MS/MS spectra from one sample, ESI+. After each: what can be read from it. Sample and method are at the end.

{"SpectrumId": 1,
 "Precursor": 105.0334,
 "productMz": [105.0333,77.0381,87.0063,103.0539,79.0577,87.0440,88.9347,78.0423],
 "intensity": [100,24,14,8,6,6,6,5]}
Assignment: The ion is C7H5O+. tR 0.7 min.

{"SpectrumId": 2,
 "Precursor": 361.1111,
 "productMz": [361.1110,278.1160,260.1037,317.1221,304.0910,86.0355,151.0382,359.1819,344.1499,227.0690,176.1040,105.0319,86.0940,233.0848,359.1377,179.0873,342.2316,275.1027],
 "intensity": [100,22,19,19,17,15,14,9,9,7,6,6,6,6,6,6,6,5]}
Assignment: Precursor loses CO2 to 317.1221. tR 1.2 min.

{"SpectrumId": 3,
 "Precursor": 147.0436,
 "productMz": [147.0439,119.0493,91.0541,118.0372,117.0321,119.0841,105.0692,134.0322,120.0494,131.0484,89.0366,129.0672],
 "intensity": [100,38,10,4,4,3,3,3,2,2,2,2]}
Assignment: The ion is C9H7O2+. This scan alone may not settle the call. tR 1.5 min.

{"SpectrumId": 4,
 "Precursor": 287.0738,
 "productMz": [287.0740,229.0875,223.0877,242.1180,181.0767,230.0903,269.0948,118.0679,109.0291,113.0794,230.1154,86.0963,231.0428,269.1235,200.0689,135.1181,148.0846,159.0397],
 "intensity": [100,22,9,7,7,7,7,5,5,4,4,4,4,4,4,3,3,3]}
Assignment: By mass alone: 109.0291 C6H5O2+, 86.0963 C5H12N+. Often a marker: 86.0963 (leucine or isoleucine immonium); isomers are possible. tR 1.7 min.

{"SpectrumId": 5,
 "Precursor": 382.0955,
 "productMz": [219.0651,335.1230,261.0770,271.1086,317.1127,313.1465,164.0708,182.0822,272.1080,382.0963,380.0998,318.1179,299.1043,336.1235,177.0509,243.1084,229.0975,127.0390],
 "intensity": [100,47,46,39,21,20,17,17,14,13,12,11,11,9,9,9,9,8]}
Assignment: Best ion formula, uncertain: C17H20NO7S+. This scan alone may not settle the call. tR 1.9 min.

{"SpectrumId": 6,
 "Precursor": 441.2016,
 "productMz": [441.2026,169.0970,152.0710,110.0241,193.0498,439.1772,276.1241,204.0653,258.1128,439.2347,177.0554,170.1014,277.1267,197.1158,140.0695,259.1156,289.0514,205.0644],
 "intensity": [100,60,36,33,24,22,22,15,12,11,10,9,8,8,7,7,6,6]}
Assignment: C24H29N2O6+; most likely C24H28N2O6 as [M+H]+. No structure assigned. This scan alone may not settle the call. tR 2.1 min.

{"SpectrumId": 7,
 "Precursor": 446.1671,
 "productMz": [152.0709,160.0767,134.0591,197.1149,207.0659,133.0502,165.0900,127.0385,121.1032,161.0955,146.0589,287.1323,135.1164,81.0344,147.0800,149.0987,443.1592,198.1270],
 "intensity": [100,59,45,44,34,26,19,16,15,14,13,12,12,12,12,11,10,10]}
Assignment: C19H28NO11+; most likely C19H27NO11 as [M+H]+. No structure assigned. This scan alone may not settle the call. tR 2.2 min.

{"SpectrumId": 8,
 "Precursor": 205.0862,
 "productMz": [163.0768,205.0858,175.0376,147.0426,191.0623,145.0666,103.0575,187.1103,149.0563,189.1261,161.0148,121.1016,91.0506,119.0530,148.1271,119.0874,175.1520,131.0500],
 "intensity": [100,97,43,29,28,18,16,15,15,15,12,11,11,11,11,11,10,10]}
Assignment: Best ion formula, uncertain: C12H13O3+. tR 2.3 min.

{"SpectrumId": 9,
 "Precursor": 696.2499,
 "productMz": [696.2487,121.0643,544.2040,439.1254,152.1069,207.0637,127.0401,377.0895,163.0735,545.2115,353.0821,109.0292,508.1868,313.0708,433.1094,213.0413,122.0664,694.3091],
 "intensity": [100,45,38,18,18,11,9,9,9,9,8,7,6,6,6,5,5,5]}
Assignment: Best ion formula, uncertain: C32H42NO16+. tR 2.3 min.

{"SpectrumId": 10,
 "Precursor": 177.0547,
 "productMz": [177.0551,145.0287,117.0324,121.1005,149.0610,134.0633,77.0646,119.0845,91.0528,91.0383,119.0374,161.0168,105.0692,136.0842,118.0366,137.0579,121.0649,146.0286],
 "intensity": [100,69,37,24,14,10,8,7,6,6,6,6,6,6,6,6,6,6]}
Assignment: C10H9O3+; most likely C10H8O3 as [M+H]+. No structure assigned. tR 2.4 min.

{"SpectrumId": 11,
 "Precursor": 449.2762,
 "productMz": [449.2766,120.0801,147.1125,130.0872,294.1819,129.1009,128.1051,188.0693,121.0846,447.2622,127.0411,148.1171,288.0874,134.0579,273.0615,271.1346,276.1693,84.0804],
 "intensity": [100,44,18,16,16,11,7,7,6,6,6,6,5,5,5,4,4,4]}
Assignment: Best ion formula, uncertain: C23H37N4O5+. tR 2.6 min.

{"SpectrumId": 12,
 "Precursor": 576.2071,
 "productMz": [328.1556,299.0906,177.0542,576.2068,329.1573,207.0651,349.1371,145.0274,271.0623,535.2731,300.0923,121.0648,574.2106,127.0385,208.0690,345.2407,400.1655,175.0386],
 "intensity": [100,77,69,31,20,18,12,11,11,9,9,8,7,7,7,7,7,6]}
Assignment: C28H34NO12+; most likely C28H33NO12 as [M+H]+. No structure assigned. tR 2.9 min.

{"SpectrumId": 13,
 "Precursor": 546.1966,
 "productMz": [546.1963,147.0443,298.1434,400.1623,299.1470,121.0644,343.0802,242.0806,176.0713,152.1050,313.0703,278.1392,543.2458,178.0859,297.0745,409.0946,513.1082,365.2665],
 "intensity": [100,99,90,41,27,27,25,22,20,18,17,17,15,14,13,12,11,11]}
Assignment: C27H32NO11+; most likely C27H31NO11 as [M+H]+. No structure assigned. tR 2.9 min.
Structure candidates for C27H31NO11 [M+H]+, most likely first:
- 0.15 CN(CCc1ccc(OC2OC(COC(=O)CC(=O)O)C(O)C(O)C2O)cc1)C(=O)C=Cc1ccc(O)cc1 (in silico)
- 0.85 other

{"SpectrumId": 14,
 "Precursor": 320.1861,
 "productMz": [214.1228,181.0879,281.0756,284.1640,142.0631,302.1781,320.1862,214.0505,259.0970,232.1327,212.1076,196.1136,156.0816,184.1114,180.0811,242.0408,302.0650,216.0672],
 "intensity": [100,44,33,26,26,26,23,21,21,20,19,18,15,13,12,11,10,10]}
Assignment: Best ion formula, uncertain: C18H26NO4+. This scan alone may not settle the call. tR 3.1 min.

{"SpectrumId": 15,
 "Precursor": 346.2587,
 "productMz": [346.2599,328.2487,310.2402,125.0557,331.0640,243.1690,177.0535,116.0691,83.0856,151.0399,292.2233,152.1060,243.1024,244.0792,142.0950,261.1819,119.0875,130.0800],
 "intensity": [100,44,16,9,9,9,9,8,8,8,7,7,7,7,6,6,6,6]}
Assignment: C18H36NO5+; most likely C18H35NO5 as [M+H]+. No structure assigned. tR 3.1 min.

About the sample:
Source: Citrus sinensis
Instrument: maXis 4G
Preparation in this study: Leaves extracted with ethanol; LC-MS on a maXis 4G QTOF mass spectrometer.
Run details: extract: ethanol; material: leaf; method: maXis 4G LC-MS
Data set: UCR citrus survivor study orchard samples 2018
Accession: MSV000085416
